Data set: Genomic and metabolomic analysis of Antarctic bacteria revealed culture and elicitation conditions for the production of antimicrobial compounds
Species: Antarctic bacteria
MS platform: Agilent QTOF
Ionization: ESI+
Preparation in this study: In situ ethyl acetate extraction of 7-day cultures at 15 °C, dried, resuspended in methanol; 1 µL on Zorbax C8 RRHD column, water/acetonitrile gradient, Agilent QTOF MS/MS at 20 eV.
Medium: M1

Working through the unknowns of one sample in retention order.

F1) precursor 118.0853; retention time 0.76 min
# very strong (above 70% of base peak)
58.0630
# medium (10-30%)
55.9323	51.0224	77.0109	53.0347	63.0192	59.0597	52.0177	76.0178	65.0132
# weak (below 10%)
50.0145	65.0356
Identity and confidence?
Ion formula C5H12NO2+; adduct and structure open. This scan alone may not settle the call. Much of the strong signal is not assigned to this ion.

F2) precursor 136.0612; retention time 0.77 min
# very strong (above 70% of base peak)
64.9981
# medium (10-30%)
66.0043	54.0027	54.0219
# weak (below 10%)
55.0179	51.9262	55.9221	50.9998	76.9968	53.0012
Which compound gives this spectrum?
Ion formula C5H6N5+; adduct and structure open. This scan alone may not settle the call. Much of the strong signal is not assigned to this ion.

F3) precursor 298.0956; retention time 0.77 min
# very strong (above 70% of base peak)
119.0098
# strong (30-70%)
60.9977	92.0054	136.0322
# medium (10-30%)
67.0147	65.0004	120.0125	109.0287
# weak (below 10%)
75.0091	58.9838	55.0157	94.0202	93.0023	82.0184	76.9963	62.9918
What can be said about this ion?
[M+H]+ of C11H15N5O3S, probably 5'-methylthioadenosine, CSCC1OC(n2cnc3c(N)ncnc32)C(O)C1O. Likely class: 5'-deoxyribonucleosides. This scan alone may not settle the call.
Peaks:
65.0004: C4HO+
75.0091: C2H3O3+
109.0287: C6H5O2+
Ranked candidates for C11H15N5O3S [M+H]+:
5'-methylthioadenosine, CSCC1OC(n2cnc3c(N)ncnc32)C(O)C1O: 77%
other: 23%

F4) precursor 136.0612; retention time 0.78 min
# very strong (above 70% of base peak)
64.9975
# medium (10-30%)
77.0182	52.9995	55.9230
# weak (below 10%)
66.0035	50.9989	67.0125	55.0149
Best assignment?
Ion formula C5H6N5+; adduct and structure open. This scan alone may not settle the call. Much of the strong signal is not assigned to this ion.

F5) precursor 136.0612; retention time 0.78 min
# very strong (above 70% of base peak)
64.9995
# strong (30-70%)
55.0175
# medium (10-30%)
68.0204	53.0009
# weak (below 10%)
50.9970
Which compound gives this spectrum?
Ion formula C5H6N5+; adduct and structure open. This scan alone may not settle the call. Much of the strong signal is not assigned to this ion.

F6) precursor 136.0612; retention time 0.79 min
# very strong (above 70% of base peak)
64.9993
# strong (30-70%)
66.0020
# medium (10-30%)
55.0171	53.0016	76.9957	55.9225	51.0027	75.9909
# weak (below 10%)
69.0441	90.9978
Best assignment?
Ion formula C5H6N5+; adduct and structure open. This scan alone may not settle the call. Much of the strong signal is not assigned to this ion.

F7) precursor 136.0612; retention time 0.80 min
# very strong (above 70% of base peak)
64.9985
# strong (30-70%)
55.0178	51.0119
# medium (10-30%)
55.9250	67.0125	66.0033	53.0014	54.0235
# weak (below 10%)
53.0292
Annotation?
Ion formula C5H6N5+; adduct and structure open. This scan alone may not settle the call. Much of the strong signal is not assigned to this ion.

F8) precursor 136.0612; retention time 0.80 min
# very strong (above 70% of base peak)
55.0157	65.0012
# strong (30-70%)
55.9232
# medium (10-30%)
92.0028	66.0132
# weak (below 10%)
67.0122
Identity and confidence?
Ion formula C5H6N5+; adduct and structure open. This scan alone may not settle the call. Much of the strong signal is not assigned to this ion.

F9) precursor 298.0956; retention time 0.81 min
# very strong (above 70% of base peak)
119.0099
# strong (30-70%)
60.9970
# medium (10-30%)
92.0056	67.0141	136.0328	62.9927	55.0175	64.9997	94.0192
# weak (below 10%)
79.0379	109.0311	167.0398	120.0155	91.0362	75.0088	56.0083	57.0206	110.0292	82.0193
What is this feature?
[M+H]+ of C11H15N5O3S, probably 5'-methylthioadenosine, CSCC1OC(n2cnc3c(N)ncnc32)C(O)C1O. This scan alone may not settle the call.
Peaks:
55.0175: C3H3O+
75.0088: C2H3O3+
79.0379: C2H7O3+
109.0311: C3H9O2S+
Ranked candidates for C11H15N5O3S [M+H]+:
5'-methylthioadenosine, CSCC1OC(n2cnc3c(N)ncnc32)C(O)C1O: 77%
other: 23%

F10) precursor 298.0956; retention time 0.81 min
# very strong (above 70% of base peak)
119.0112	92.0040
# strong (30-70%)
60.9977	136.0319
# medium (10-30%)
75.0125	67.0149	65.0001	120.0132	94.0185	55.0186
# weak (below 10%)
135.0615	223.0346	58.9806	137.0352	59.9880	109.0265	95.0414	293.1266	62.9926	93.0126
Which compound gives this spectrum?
[M+H]+ of C11H15N5O3S, probably 5'-methylthioadenosine, CSCC1OC(n2cnc3c(N)ncnc32)C(O)C1O. This scan alone may not settle the call.
Peaks:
55.0186: C3H3O+
Ranked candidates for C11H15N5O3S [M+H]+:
5'-methylthioadenosine, CSCC1OC(n2cnc3c(N)ncnc32)C(O)C1O: 77%
other: 23%

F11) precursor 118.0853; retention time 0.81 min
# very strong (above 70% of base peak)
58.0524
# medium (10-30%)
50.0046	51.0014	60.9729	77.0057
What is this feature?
Ion formula C5H12NO2+; adduct and structure open. Much of the strong signal is not assigned to this ion.

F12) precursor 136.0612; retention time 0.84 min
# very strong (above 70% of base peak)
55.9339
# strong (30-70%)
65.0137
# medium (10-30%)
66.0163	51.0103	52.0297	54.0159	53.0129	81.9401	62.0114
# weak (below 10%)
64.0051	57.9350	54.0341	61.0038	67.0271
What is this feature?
Ion formula C5H6N5+; adduct and structure open. Much of the strong signal is not assigned to this ion.

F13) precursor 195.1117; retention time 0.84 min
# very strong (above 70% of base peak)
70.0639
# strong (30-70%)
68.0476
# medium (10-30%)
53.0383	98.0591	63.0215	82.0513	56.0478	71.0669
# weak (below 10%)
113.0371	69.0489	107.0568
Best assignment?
Likely O=C1C2CCCN2C(=O)C2CCCN12 or a close isomer (C10H14N2O2, [M+H]+).
Peaks:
53.0383: C4H5+
56.0478: C3H6N+
63.0215: C5H3+
68.0476: C4H6N+
70.0639: C4H8N+
98.0591: C5H8NO+ loss of C5H7NO
113.0371: C9H5+ loss of CH10N2O2
Ranked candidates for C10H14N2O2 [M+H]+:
O=C1C2CCCN2C(=O)C2CCCN12: 71%
C=CCC1NC(=O)C2CCCN2C1=O: 5%
other: 24%

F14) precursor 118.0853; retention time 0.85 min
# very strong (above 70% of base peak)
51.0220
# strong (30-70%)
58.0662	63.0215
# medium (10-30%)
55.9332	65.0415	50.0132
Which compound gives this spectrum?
Ion formula probably C5H12NO2+.
Peaks:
51.0220: C4H3+ loss of CH9NO2
58.0662: C3H8N+ loss of C2H4O2

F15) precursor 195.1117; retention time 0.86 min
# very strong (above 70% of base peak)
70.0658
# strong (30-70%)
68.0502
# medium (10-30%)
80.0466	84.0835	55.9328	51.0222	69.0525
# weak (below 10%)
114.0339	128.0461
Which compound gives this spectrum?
Tentatively O=C1C2CCCN2C(=O)C2CCCN12 or a related isomer (C10H14N2O2, [M+H]+).
Peaks:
51.0222: C4H3+
68.0502: C4H6N+
70.0658: C4H8N+
Ranked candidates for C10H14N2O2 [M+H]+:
O=C1C2CCCN2C(=O)C2CCCN12: 59%
C=CCC1NC(=O)C2CCCN2C1=O: 4%
other: 37%

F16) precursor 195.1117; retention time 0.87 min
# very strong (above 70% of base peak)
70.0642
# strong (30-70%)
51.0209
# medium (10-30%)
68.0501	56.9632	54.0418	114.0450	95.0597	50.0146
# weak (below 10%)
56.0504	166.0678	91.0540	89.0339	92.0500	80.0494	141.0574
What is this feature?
Tentatively O=C1C2CCCN2C(=O)C2CCCN12 or a related isomer (C10H14N2O2, [M+H]+). This scan alone may not settle the call.
Peaks:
56.0504: C3H6N+
68.0501: C4H6N+
70.0642: C4H8N+
89.0339: C2H5N2O2+
91.0540: C7H7+
92.0500: C6H6N+
95.0597: C5H7N2+
Ranked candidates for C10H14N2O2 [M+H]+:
O=C1C2CCCN2C(=O)C2CCCN12: 57%
C=CCC1NC(=O)C2CCCN2C1=O: 4%
other: 39%

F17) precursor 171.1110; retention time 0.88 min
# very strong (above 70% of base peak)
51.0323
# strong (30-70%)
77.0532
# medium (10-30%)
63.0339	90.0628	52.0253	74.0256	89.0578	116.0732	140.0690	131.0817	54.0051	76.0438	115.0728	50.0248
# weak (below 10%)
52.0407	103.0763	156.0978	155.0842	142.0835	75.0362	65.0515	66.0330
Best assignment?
Ion formula probably C8H15N2O2+. This scan alone may not settle the call. Much of the strong signal is not assigned to this ion.

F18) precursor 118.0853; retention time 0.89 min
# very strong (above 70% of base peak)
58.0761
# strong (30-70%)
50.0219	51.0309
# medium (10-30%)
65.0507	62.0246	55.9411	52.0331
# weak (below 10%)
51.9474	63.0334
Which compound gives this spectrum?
Ion formula C5H12NO2+; adduct and structure open. This scan alone may not settle the call.
Peaks:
62.0246: CH4NO2+ loss of C4H8

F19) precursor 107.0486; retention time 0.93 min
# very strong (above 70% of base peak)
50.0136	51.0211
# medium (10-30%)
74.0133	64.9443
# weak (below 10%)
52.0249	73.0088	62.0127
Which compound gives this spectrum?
Ion formula C7H7O+; adduct and structure open. This scan alone may not settle the call.
Peaks:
51.0211: C4H3+ loss of C3H4O

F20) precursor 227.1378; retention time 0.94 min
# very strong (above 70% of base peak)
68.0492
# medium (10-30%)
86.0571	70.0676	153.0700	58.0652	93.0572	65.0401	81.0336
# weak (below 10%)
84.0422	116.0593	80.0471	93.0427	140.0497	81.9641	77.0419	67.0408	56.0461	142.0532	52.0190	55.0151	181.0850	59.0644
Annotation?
Ion C11H19N2O3+, likely [M+H]+ of C11H18N2O3; structure open.
Peaks:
52.0190: C3H2N+
58.0652: C3H8N+
68.0492: C4H6N+
81.0336: C5H5O+
181.0850: C10H13O3+ loss of CH6N2

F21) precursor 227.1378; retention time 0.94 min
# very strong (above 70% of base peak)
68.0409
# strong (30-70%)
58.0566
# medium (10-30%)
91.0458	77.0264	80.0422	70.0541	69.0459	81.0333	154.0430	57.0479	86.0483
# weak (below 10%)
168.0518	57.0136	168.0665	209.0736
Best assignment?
Ion formula probably C11H19N2O3+. Much of the strong signal is not assigned to this ion.

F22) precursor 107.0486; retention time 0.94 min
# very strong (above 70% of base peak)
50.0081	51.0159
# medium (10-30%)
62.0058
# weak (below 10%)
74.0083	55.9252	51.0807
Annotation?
Ion formula probably C7H7O+. Much of the strong signal is not assigned to this ion.
